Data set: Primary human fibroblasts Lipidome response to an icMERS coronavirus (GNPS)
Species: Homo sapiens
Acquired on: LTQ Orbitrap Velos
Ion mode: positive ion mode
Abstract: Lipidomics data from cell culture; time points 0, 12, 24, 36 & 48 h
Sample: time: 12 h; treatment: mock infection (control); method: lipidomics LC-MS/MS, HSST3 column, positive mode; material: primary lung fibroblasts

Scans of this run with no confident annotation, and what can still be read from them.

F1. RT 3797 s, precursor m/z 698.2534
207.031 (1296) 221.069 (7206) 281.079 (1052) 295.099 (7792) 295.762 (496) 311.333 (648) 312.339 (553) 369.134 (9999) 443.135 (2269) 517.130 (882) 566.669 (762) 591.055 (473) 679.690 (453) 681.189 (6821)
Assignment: Likely siloxane background ion. This scan alone may not settle the call. Confidence 0.93.

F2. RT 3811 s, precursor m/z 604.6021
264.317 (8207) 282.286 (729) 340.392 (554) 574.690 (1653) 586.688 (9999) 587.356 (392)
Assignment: Composition C40H78NO2+; not identified further. This scan alone may not settle the call. Some main peaks are unassigned, so the spectrum may be mixed.

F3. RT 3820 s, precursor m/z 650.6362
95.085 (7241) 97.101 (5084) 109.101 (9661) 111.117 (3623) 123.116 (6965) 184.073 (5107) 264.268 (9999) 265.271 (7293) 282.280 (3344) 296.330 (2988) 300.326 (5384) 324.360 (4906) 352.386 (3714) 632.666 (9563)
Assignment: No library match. No confident formula. By mass alone: 123.116 C9H15+, 111.117 C8H15+, 109.101 C8H13+, 97.101 C7H13+, 95.085 C7H11+.

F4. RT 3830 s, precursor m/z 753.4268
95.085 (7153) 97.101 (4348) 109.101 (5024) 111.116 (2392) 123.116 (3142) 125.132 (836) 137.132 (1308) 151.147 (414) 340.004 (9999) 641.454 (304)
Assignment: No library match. No confident formula. By mass alone: 137.132 C10H17+, 125.132 C9H17+, 123.116 C9H15+, 111.116 C8H15+, 109.101 C8H13+, 97.101 C7H13+, 95.085 C7H11+.

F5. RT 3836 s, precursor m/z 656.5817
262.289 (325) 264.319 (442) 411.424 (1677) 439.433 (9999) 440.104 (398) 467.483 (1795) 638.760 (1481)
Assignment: Composition C39H78NO6+; not identified further. This scan alone may not settle the call.

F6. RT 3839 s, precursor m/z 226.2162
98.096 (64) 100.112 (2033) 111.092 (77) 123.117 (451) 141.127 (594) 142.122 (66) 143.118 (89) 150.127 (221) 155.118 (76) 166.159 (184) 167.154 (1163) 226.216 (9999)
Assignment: Best ion formula, uncertain: C14H28NO+. This scan alone may not settle the call. Confidence 0.76.
Peaks: 226.216 = precursor; 166.159 = C11H20N+; 141.127 = C9H17O+; 123.117 = C9H15+; 100.112 = C6H14N+

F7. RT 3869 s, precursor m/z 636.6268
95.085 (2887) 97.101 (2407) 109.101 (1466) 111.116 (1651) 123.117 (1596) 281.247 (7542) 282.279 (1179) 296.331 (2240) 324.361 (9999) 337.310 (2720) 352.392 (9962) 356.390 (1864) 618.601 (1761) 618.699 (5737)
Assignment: Likely the lipid Cer 41:1;O2 (C41H81NO3, [M+H]+). Confidence 0.82.
Peaks: 356.390 = C23H50NO+; 352.392 = C24H50N+; 337.310 = C22H41O2+; 324.361 = C22H46N+; 296.331 = C20H42N+; 282.279 = C18H36NO+; 281.247 = C18H33O2+; 123.117 = C9H15+; 111.116 = C8H15+; 109.101 = C8H13+; 97.101 = C7H13+; 95.085 = C7H11+

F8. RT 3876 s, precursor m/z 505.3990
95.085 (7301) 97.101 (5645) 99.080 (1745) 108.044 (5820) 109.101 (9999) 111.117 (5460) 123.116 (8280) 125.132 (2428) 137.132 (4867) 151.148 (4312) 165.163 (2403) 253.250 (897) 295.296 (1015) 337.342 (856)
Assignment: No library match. Ranked ion formulas (unconfirmed): C30H53N2O4+, score 0.66. Top candidate: [M+H]+ of C30H52N2O4. Assuming C30H53N2O4+: main product ions: 165.163 C12H21+, 151.148 C11H19+, 137.132 C10H17+, 125.132 C9H17+, 123.116 C9H15+, 111.117 C8H15+, 109.101 C8H13+, 108.044 C6H6NO+, 99.080 C6H11O+, 97.101 C7H13+, 95.085 C7H11+.

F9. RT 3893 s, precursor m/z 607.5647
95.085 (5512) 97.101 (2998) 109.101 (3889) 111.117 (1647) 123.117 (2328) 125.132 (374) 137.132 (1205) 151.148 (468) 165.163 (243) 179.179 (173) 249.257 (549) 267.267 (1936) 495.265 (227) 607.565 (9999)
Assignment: Composition C39H75O4+; not identified further. Likely class: Glycerolipids. Confidence 1.00.
Peaks: 607.565 = precursor; 267.267 = C18H35O+; 249.257 = C18H33+; 165.163 = C12H21+; 151.148 = C11H19+; 137.132 = C10H17+; 125.132 = C9H17+; 123.117 = C9H15+; 111.117 = C8H15+; 109.101 = C8H13+; 97.101 = C7H13+; 95.085 = C7H11+

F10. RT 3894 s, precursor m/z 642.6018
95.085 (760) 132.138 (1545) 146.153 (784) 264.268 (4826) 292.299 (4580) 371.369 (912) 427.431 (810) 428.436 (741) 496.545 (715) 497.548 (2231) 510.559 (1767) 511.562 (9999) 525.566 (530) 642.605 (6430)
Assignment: Best ion formula, uncertain: C39H80NO5+. Confidence 0.73.
Peaks: 642.605 = precursor; 510.559 = C34H72NO+; 496.545 = C33H70NO+; 292.299 = C20H38N+; 264.268 = C18H34N+; 146.153 = C8H20NO+; 132.138 = C7H18NO+; 95.085 = C7H11+

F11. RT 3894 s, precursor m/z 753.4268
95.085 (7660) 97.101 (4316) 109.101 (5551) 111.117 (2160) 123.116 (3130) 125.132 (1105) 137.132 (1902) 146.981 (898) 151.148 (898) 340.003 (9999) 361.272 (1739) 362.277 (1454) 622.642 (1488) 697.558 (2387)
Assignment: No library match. No confident formula. By mass alone: 151.148 C11H19+, 137.132 C10H17+, 125.132 C9H17+, 123.116 C9H15+, 111.117 C8H15+, 109.101 C8H13+, 97.101 C7H13+, 95.085 C7H11+.

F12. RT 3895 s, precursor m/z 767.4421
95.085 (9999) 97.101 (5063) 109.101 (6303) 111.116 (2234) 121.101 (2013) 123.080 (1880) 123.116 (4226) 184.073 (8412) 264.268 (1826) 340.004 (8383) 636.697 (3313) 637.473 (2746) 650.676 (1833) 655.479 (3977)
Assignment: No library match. No confident formula. By mass alone: 123.116 C9H15+, 121.101 C9H13+, 111.116 C8H15+, 109.101 C8H13+, 97.101 C7H13+, 95.085 C7H11+.

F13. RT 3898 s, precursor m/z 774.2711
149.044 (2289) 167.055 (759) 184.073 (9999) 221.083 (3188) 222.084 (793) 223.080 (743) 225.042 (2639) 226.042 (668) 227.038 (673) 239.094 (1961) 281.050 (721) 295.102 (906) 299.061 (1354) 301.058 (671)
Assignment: Likely siloxane background ion. Confidence 0.95.

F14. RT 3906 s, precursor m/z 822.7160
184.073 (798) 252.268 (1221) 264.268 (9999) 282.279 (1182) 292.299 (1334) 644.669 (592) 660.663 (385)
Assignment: Tentatively the lipid HexCer 44:1;O2 (C50H97NO8, [M+H-H2O]+). Confidence 0.51.
Peaks: 644.669 = C44H86NO+; 292.299 = C20H38N+; 282.279 = C18H36NO+; 264.268 = C18H34N+; 252.268 = C17H34N+

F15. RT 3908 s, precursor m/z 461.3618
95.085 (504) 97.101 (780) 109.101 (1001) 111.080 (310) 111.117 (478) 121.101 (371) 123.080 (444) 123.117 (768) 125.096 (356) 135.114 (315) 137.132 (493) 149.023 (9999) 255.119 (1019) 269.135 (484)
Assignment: Best ion formula, uncertain: C29H49O4+. This spectrum alone may not be enough to confirm it. Confidence 0.68.
Peaks: 149.023 = C8H5O3+; 137.132 = C10H17+; 123.117 = C9H15+; 123.080 = C8H11O+; 111.117 = C8H15+; 109.101 = C8H13+; 97.101 = C7H13+; 95.085 = C7H11+

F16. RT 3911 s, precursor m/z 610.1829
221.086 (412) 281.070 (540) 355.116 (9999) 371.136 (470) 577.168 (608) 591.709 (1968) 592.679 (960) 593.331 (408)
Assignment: Likely siloxane background ion. This scan alone may not settle the call. Confidence 0.93.

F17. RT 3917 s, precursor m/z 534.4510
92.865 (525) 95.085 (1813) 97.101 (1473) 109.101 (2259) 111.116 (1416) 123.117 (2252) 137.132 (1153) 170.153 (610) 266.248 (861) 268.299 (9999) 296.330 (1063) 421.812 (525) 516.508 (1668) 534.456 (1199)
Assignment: Best ion formula, uncertain: C33H60NO4+. Confidence 0.63.
Peaks: 534.456 = precursor; 296.330 = C20H42N+; 268.299 = C18H38N+; 266.248 = C17H32NO+; 170.153 = C10H20NO+; 137.132 = C10H17+; 123.117 = C9H15+; 111.116 = C8H15+; 109.101 = C8H13+; 97.101 = C7H13+; 95.085 = C7H11+

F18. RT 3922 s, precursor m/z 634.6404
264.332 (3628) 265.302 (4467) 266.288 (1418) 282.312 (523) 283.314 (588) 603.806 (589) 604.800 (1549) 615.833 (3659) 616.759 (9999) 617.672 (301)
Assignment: Likely inorganic or metal-containing ion. Confidence 0.80.

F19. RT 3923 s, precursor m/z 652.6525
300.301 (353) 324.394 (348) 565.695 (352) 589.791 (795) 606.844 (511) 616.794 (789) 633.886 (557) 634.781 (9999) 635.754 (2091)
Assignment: Best ion formula, uncertain: C42H84NO3+. The selected precursor is its M+2 isotope peak.

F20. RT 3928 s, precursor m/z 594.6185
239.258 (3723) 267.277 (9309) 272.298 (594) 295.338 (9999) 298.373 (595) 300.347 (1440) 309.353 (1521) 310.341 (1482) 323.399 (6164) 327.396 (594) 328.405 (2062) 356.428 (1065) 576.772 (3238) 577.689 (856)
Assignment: Best ion formula, uncertain: C39H80NO2+.

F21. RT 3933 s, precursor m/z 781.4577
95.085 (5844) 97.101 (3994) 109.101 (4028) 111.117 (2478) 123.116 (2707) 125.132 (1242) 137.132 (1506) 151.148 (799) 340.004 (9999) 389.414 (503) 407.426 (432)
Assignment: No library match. No confident formula. By mass alone: 151.148 C11H19+, 137.132 C10H17+, 125.132 C9H17+, 123.116 C9H15+, 111.117 C8H15+, 109.101 C8H13+, 97.101 C7H13+, 95.085 C7H11+.

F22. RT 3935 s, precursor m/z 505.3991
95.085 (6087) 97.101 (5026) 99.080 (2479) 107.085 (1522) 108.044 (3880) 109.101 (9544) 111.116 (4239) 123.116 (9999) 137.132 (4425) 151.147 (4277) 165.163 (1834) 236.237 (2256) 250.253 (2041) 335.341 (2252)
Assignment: Best ion formula, uncertain: C30H53N2O4+. This scan alone may not settle the call. Confidence 0.71.
Peaks: 335.341 = C22H43N2+; 250.253 = C17H32N+; 236.237 = C16H30N+; 165.163 = C12H21+; 151.147 = C11H19+; 137.132 = C10H17+; 123.116 = C9H15+; 111.116 = C8H15+; 109.101 = C8H13+; 108.044 = C6H6NO+; 107.085 = C8H11+; 99.080 = C6H11O+; 97.101 = C7H13+; 95.085 = C7H11+

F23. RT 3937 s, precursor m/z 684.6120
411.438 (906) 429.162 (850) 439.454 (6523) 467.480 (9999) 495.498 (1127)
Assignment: Best ion formula, uncertain: C41H82NO6+. Confidence 0.70.
Peaks: 467.480 = C31H63O2+

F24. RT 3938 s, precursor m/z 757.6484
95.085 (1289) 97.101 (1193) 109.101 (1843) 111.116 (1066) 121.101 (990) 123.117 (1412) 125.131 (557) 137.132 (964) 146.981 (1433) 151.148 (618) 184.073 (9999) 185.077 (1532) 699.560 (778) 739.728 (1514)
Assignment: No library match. No confident formula. By mass alone: 151.148 C11H19+, 137.132 C10H17+, 125.131 C9H17+, 123.117 C9H15+, 121.101 C9H13+, 111.116 C8H15+, 109.101 C8H13+, 97.101 C7H13+, 95.085 C7H11+.

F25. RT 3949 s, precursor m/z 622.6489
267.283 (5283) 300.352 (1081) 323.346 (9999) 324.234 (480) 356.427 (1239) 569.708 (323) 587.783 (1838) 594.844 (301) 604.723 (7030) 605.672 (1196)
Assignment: Best ion formula, uncertain: C41H84NO2+. This scan alone may not settle the call.

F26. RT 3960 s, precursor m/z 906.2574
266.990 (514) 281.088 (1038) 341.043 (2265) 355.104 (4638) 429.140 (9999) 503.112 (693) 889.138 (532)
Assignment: Likely siloxane background ion. This scan alone may not settle the call. Confidence 0.93.

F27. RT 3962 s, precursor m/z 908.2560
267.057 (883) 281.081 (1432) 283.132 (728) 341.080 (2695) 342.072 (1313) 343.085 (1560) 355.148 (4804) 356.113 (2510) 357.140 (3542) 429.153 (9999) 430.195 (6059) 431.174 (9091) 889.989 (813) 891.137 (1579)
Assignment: Likely siloxane background ion. This scan alone may not settle the call. Confidence 0.93.

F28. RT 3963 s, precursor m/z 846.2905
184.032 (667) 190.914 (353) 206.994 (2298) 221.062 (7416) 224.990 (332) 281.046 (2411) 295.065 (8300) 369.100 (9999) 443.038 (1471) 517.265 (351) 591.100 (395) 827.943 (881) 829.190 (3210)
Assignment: Likely siloxane background ion. This scan alone may not settle the call. Confidence 0.93.

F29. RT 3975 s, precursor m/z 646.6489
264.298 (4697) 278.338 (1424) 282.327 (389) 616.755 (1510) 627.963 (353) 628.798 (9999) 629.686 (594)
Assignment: Composition C43H84NO2+; not identified further. This scan alone may not settle the call. Some main peaks are unassigned, so the spectrum may be mixed.
